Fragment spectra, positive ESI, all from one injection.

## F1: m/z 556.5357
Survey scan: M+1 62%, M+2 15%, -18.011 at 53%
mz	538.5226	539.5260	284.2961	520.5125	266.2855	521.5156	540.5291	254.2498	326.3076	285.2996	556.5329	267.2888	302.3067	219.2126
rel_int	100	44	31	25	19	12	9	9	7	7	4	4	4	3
Precursor loses H2O to 538.5226, 2 H2O to 520.5125. Probably Cer 34:0;O3, C34H69NO4, as [M+H]+. Retention 9.4 min.

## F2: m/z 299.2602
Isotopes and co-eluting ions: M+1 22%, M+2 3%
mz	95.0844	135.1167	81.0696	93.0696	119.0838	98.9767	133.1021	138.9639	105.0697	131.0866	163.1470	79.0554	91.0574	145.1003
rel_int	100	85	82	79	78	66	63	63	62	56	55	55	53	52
Best ion formula, uncertain: C18H35O3+. Retention 10.6 min.

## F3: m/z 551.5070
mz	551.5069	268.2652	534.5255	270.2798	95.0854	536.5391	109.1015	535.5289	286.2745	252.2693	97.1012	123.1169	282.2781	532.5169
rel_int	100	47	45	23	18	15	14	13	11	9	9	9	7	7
Small ions: 109.1015 C8H13+, 97.1012 C7H13+, 95.0854 C7H11+. Retention 10.6 min.

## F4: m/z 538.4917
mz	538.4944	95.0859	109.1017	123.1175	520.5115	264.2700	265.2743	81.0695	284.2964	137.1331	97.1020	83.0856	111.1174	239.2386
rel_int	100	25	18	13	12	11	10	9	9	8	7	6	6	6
Small ions: 123.1175 C9H15+, 109.1017 C8H13+, 95.0859 C7H11+. The spectrum may be mixed. Retention 9.9 min.

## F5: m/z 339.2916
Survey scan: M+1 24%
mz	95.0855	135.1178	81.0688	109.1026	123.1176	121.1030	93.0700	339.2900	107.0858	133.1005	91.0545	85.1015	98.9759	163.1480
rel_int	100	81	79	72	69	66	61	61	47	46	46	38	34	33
Ion formula C21H39O3+; adduct and structure open. Retention 10.6 min.

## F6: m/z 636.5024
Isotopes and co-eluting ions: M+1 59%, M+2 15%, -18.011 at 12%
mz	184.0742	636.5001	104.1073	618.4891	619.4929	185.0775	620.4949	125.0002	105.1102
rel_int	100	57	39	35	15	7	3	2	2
Precursor loses H2O to 618.4891. A weak lead: LPC 26:0, C34H70NO7P, [M+H]+. Retention 9.4 min.

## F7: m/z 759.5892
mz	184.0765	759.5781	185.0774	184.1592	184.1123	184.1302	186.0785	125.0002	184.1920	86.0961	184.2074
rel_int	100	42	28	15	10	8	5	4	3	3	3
Formula candidates: C43H80N2NaO7+, score 0.08. The spectrum may be mixed. Retention 9.9 min.

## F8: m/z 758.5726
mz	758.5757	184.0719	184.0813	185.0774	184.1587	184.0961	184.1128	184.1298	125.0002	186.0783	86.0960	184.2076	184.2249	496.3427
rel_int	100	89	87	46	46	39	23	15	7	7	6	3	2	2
Ion formula C42H81NO8P+; adduct and structure open. A better scan would help confirm this. The spectrum may be mixed. Retention 9.9 min.

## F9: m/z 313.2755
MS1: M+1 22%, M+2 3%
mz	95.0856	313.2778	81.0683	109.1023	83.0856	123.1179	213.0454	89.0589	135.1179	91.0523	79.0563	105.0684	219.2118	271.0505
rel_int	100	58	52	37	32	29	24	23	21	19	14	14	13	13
Small ions: 109.1023 C8H13+, 95.0856 C7H11+, 83.0856 C6H11+. Retention 10.4 min.

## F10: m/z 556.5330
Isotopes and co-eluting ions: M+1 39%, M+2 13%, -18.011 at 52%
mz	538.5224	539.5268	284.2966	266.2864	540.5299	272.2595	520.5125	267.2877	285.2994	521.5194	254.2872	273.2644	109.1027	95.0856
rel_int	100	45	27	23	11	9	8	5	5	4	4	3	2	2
Precursor loses H2O to 538.5224. Probably Cer 34:0;O3, C34H69NO4, as [M+H]+. Retention 10.3 min.

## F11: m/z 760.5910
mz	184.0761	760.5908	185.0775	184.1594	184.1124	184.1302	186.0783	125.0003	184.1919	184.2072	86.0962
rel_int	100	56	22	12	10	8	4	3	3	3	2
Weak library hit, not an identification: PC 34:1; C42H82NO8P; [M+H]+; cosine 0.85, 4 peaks. Retention 10.5 min.

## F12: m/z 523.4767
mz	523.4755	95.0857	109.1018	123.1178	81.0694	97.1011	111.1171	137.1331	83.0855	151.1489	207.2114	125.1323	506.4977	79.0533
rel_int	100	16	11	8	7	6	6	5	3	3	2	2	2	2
Small ions: 123.1178 C9H15+, 109.1018 C8H13+, 95.0857 C7H11+. Retention 9.4 min.

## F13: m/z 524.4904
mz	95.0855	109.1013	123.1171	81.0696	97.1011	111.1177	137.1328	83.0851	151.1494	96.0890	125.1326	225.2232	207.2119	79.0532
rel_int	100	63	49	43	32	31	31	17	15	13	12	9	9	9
Small ions: 123.1171 C9H15+, 109.1013 C8H13+, 95.0855 C7H11+. The spectrum may be mixed. Retention 9.4 min.

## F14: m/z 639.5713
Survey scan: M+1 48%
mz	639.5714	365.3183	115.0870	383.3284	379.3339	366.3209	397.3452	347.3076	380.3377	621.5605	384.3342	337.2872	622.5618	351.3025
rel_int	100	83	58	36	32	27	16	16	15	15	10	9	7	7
Precursor loses H2O to 621.5605. [M+H]+ of C38H74N2O5; a weak lead is CCCCCCCCCCCCCC(=O)OC(CCCCCCCCCC)CCCCCCCC(=O)NC(CCCN)C(=O)O or something close to it. Likely class: Carboxylic acids and derivatives. Retention 10.2 min.

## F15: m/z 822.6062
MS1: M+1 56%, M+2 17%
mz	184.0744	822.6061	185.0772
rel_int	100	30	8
Ion C47H85NO8P+, likely [M+H]+ of C47H84NO8P; structure open. Likely class: Glycerophospholipids. Retention 9.7 min.

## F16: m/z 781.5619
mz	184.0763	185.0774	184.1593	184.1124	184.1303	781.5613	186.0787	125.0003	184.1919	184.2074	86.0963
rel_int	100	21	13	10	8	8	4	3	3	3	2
[M+H]+ of PC 36:5, C44H78NO8P. What was isolated is the M+1 isotope of that ion. Retention 9.5 min.

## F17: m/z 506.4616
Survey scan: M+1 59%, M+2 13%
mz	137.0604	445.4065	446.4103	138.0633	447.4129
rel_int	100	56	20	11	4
Formula candidates: C32H60NO3+, score 0.38. Retention 9.4 min.

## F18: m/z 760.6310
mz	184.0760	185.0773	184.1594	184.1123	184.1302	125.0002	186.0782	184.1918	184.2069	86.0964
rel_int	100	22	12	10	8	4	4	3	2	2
Probably PC O-35:1, C43H86NO7P, as [M+H]+. The spectrum may be mixed. Retention 10.5 min.

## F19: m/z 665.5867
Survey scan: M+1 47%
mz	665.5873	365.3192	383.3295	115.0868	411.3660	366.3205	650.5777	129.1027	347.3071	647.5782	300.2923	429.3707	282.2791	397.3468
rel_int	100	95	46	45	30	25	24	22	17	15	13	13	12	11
Best ion formula, uncertain: C40H77N2O5+. Retention 10.5 min.

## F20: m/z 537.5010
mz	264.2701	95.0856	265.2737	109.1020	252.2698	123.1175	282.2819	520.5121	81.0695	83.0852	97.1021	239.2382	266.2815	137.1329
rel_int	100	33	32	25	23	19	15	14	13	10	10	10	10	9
Small ions: 123.1175 C9H15+, 109.1020 C8H13+, 95.0856 C7H11+. The spectrum may be mixed. Retention 9.9 min.

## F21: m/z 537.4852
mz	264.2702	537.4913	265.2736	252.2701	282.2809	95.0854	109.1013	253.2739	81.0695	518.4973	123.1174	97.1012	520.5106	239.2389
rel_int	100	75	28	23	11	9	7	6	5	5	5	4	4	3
Small ions: 109.1013 C8H13+, 95.0854 C7H11+. The spectrum may be mixed. Retention 10.0 min.

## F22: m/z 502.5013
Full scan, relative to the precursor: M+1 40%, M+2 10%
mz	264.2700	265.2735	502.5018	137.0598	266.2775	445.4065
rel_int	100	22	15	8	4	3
A weak lead: Cer 34:1;O2, C34H67NO3, [M+H-2H2O]+. Retention 10.4 min.

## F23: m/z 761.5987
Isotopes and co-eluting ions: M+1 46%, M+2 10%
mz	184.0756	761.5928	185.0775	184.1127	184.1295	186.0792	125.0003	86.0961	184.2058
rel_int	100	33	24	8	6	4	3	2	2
Probably PC 34:1, C42H82NO8P, as [M+H]+. What was isolated is the M+1 isotope of that ion. Retention 10.5 min.

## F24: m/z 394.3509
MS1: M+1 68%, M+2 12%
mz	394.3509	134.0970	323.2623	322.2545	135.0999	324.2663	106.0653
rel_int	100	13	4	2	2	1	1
Small ions: 134.0970 C9H12N+. Retention 9.3 min.

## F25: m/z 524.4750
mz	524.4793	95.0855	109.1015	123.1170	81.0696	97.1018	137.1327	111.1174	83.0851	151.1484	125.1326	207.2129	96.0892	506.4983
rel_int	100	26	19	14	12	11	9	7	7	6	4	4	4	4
Small ions: 123.1170 C9H15+, 109.1015 C8H13+, 95.0855 C7H11+. The spectrum may be mixed. Retention 9.4 min.

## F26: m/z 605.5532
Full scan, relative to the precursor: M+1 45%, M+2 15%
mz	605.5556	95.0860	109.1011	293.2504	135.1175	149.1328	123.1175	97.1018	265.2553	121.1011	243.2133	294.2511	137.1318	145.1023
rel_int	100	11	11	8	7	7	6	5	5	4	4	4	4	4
Small ions: 135.1175 C10H15+, 109.1011 C8H13+, 95.0860 C7H11+. Formula candidates: C39H73O4+, score 0.81. Top candidate: [M+H]+ of C39H72O4. Retention 10.2 min.

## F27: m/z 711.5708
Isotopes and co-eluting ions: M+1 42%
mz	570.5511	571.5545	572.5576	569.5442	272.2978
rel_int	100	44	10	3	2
Precursor loses C2H8NO4P to 570.5511. Formula candidates: C44H75N2O5+, score 0.10. Retention 10.2 min.

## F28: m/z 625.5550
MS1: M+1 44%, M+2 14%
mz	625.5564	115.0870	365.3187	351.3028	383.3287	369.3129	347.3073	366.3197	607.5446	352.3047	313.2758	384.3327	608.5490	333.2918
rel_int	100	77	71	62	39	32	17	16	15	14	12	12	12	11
Precursor loses H2O to 607.5446. Ion C37H73N2O5+, likely [M+H]+ of C37H72N2O5; structure open. Likely class: Carboxylic acids and derivatives. Retention 9.8 min.
Chance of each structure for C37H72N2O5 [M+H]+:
Ornithine-containing lipid, CC(C)CCCCCCCCCCCC(=O)OC(CCCCCCCCCCCC(C)C)CC(=O)NC(CCCN)C(=O)O 13%
not listed 87%

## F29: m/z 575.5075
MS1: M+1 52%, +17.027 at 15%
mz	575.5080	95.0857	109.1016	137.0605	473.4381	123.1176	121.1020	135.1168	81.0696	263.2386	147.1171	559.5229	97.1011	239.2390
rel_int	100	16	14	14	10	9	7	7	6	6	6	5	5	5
Ion C37H67O4+, likely [M+H-H2O]+ of C37H68O5; structure open. Retention 10.1 min.

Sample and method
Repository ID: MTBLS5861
